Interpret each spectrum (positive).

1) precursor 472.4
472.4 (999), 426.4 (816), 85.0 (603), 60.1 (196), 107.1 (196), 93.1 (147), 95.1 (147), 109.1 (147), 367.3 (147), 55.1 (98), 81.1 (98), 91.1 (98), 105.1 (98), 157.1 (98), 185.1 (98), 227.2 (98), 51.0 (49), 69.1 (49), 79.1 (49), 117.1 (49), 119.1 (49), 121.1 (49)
Ion formula probably C26H50NO6+. The call may need more than this one scan. It comes off at 2.3 min.

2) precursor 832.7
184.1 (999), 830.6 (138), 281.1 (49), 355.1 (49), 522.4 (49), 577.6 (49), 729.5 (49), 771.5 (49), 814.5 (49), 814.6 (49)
Tentatively the lipid PC 39:0 (C47H94NO8P, [M+H]+). It comes off at 1.9 min.

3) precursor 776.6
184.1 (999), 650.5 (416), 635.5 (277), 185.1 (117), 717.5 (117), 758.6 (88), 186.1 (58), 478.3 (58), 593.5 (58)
Peaks explained: 650.5 C37H65NO6P+, 184.1 C12H10NO+. Ion formula probably C45H79NO7P+. It comes off at 2.1 min.

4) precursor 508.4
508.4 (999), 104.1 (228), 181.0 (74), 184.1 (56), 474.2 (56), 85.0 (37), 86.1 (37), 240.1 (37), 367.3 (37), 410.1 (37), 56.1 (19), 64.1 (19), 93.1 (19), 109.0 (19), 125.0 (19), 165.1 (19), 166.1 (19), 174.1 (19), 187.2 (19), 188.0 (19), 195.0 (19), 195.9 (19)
Ion formula probably C30H54NO5+. The call may need more than this one scan. It comes off at 2.4 min.

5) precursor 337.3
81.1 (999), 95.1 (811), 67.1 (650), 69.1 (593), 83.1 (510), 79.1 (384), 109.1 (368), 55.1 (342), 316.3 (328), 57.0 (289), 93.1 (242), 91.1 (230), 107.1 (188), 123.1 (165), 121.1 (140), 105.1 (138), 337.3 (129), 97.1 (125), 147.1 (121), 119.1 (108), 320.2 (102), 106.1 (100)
Fragment formulas: 109.1 C8H13+, 95.1 C7H11+, 79.1 C6H7+, 69.1 C5H9+, 67.1 C5H7+, 55.1 C4H7+. Ion formula probably C20H37N2O2+. It comes off at 0.6 min.

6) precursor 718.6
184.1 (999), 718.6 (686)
Ion formula probably C40H81NO7P+. It comes off at 0.8 min.

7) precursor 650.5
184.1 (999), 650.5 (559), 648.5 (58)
Ion formula C34H69NO8P+; adduct and structure open. It comes off at 2.1 min.

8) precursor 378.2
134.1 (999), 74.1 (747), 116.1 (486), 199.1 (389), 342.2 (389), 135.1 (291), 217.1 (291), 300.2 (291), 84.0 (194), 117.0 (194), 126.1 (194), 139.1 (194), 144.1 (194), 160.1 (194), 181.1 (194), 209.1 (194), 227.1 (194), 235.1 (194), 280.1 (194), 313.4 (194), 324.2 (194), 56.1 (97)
Ion formula probably C19H28N3O5+. The call may need more than this one scan. It comes off at 1.9 min.
Structure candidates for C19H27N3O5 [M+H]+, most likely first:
Val-Tyr-Pro, CC(C)C(N)C(=O)NC(Cc1ccc(O)cc1)C(=O)N1CCCC1C(=O)O 28%
Tyr-Val-Pro, CC(C)C(NC(=O)C(N)Cc1ccc(O)cc1)C(=O)N1CCCC1C(=O)O 3%
not listed 69%

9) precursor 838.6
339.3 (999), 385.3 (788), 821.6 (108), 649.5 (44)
Tentatively the lipid PC O-38:2 (C46H90NO7P, [M+K]+). This ion alone may not settle the call. It comes off at 0.6 min.

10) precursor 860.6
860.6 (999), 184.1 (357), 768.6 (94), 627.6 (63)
Ion formula C51H91NO7P+; adduct and structure open. It comes off at 0.8 min.

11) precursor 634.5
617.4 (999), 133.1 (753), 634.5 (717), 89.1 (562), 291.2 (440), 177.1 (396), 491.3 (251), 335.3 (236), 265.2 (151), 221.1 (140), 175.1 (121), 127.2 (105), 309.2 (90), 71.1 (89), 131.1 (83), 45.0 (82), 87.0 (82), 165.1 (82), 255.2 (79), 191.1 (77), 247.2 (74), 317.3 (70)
Ion formula probably C34H69NO7P+. The call may need more than this one scan. It comes off at 0.7 min.

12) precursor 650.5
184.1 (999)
Ion formula probably C38H68NO7+. It comes off at 1.4 min.

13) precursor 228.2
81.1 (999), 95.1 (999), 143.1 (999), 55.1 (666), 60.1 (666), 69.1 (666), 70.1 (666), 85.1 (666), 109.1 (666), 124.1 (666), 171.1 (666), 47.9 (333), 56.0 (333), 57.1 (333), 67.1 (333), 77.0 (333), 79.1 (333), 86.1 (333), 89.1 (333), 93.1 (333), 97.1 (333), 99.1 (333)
Ion formula probably C13H26NO2+. This scan alone may not settle the call. It comes off at 2.0 min.

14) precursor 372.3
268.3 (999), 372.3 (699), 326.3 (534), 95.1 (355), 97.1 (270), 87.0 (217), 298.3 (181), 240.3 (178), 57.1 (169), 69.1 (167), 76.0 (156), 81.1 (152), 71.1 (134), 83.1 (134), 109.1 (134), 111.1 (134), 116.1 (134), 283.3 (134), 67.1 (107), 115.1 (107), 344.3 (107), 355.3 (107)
Peaks explained: 326.3 C20H40NO2+, 57.1 C4H9+. Ion formula probably C21H42NO4+. It comes off at 0.8 min.

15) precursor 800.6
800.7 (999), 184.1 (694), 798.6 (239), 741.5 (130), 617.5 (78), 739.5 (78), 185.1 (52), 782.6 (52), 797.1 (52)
Ion formula probably C46H91NO7P+. This scan alone may not settle the call. It comes off at 2.1 min.

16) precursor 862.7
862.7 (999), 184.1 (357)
Ion formula probably C51H93NO7P+. This scan alone may not settle the call. It comes off at 0.9 min.

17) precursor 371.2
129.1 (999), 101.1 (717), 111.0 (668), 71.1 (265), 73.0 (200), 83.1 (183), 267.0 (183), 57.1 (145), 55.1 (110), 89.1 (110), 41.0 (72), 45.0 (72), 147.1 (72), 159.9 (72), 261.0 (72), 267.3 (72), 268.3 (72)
Fragments: 147.1 C6H11O4+, 101.1 C5H9O2+, 71.1 C5H11+, 57.1 C4H9+, 55.1 C4H7+. Ion formula probably C20H35O6+. It comes off at 1.2 min.

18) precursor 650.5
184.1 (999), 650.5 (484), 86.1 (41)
Ion formula C34H69NO8P+; adduct and structure open. This scan alone may not settle the call. It comes off at 2.1 min.

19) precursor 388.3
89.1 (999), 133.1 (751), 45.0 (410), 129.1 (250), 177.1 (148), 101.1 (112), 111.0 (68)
Ion formula probably C20H38NO6+. The call may need more than this one scan. It comes off at 1.3 min.

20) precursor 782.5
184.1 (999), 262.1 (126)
Ion formula probably C43H77NO9P+. This scan alone may not settle the call. It comes off at 1.8 min.

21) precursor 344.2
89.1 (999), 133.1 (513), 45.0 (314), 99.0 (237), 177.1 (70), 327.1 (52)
Ion formula probably C18H34NO5+. The call may need more than this one scan. It comes off at 1.1 min.

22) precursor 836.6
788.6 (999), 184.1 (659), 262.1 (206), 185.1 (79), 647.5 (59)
Ion formula probably C47H83NO9P+. It comes off at 2.1 min.

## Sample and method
Organism: Homo sapiens
Mass spectrometer: ABI Sciex 6600 TripleTOF
Strain: MCF-7
Genotype: YEATS8 knockdown
Material: breast cancer cells
This injection: sample source: MCF-7 cell; chromatography: Reversed phase; ACQUITY UPLC BEH Amide (100 x 2.1mm,1.7um)
Dataset: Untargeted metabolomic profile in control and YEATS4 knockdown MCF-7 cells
